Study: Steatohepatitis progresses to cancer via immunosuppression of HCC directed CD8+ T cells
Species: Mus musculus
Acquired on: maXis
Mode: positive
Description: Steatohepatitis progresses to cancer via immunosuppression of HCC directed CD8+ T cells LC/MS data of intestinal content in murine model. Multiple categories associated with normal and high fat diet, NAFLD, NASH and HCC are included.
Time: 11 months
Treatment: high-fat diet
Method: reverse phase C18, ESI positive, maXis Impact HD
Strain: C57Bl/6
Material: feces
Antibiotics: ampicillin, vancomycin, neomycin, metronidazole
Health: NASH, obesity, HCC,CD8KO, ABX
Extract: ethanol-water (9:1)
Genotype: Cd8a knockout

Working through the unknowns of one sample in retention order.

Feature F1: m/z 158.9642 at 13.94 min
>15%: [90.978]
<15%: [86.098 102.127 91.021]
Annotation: Reads as inorganic or metal-containing ion. Confidence 0.80.

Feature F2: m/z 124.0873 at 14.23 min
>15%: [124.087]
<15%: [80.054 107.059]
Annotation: The ion is C6H10N3+. This scan alone may not settle the call.

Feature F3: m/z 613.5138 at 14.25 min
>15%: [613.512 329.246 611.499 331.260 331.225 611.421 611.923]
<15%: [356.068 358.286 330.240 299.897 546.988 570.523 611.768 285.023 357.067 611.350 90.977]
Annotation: Best ion formula, uncertain: C40H69O4+. This scan alone may not settle the call.

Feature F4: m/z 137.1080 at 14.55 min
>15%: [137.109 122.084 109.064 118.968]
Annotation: Likely formula C8H12N2 ([M+H]+, ion C8H13N2+).

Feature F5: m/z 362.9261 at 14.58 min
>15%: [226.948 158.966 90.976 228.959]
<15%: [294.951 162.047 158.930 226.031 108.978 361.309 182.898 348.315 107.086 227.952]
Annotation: Reads as inorganic or metal-containing ion. Confidence 0.80.

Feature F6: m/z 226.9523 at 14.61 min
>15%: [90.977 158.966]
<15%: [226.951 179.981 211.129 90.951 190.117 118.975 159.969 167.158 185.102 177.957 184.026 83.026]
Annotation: Reads as inorganic or metal-containing ion. Confidence 0.80.

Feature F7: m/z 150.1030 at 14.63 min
>15%: [150.102 [C8H12N3+ (precursor)] 133.076 [C8H9N2+ (loss of NH3)] 110.085]
<15%: [133.040 123.096 104.051 [C7H6N+ (loss of CH6N2)] 136.096 108.905]
Annotation: Likely formula C8H11N3 ([M+H]+, ion C8H12N3+). Confidence 0.78.
Possible structures for C8H11N3 [M+H]+ (probability): N-(aminomethylidene)cyclohexa-2,4-diene-1-carboximidamide, N=C(N=CN)C1C=CC=CC1 11% | 2-methanimidoyl-5-methylbenzene-1,3-diamine, Cc1cc(N)c(C=N)c(N)c1 4% | other 85%

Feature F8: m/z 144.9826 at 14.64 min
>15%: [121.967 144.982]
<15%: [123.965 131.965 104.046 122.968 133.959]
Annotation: Best ion formula, uncertain: C5H2N2NaS+. This scan alone may not settle the call. Some main peaks are unassigned, so the spectrum may be mixed.

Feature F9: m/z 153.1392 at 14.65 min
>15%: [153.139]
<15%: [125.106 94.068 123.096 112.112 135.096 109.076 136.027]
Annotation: The ion is C9H17N2+.

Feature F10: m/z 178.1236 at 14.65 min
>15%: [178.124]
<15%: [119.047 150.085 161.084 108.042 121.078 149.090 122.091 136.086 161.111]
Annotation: Best ion formula, uncertain: C11H16NO+. This scan alone may not settle the call.

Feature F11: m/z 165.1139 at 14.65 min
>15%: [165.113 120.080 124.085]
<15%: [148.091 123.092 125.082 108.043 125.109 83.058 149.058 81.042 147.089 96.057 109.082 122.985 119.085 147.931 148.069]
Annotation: The ion is C8H13N4+. This scan alone may not settle the call.

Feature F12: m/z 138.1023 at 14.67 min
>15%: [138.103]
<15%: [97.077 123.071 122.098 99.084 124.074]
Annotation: Best ion formula, uncertain: C7H12N3+.

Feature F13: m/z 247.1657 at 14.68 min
>15%: [124.087 [C6H10N3+] 247.164 [C12H19N6+ (precursor)]]
<15%: [125.086 148.088 [C8H10N3+ (loss of C4H9N3)] 221.930 78.097 230.137 123.829]
Annotation: The ion is C12H19N6+. This scan alone may not settle the call. Confidence 0.97.

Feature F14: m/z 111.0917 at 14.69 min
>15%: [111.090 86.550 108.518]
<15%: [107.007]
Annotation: Best ion formula, uncertain: C6H11N2+. This scan alone may not settle the call.

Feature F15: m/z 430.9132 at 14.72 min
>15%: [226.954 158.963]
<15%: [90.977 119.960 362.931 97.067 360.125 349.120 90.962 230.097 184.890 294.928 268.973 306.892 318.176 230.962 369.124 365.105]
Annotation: Reads as inorganic or metal-containing ion. Confidence 0.80.

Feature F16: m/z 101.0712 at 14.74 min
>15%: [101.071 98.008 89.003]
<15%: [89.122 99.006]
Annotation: The ion is C4H9N2O+. This scan alone may not settle the call.

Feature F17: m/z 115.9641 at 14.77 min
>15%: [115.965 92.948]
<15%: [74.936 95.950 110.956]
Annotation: Reads as inorganic or metal-containing ion. Confidence 0.80.

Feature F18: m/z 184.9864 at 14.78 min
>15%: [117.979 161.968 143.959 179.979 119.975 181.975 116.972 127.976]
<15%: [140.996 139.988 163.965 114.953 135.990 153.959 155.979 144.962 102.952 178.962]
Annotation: Reads as inorganic or metal-containing ion. Confidence 0.80.

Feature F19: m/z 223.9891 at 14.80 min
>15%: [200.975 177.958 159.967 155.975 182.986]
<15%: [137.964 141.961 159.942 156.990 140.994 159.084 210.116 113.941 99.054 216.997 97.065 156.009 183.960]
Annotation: Reads as inorganic or metal-containing ion. This scan alone may not settle the call. Confidence 0.77.

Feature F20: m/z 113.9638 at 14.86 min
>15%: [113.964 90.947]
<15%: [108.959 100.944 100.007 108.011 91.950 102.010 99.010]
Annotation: Probably not a sample metabolite as such: iron adduct ion, FeC2H4NO+. Confidence 0.96.

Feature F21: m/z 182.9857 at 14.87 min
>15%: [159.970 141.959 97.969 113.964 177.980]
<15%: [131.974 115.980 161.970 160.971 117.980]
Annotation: Reads as inorganic or metal-containing ion. Confidence 0.80.

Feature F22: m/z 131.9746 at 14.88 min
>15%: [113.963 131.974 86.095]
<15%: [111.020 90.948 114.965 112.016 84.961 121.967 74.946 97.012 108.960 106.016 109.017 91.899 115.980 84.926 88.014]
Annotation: Reads as inorganic or metal-containing ion. Confidence 0.80.

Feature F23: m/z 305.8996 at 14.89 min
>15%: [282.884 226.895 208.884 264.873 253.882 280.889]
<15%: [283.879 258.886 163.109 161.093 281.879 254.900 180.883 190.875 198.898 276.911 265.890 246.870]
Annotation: Reads as inorganic or metal-containing ion. This scan alone may not settle the call. Confidence 0.75.

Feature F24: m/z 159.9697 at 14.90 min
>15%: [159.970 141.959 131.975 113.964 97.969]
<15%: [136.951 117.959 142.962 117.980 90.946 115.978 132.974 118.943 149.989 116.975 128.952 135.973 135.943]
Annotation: Reads as inorganic or metal-containing ion. Confidence 0.80.

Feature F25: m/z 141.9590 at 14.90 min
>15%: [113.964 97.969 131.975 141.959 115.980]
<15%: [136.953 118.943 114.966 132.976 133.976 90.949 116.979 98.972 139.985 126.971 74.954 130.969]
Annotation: Reads as inorganic or metal-containing ion. Confidence 0.80.
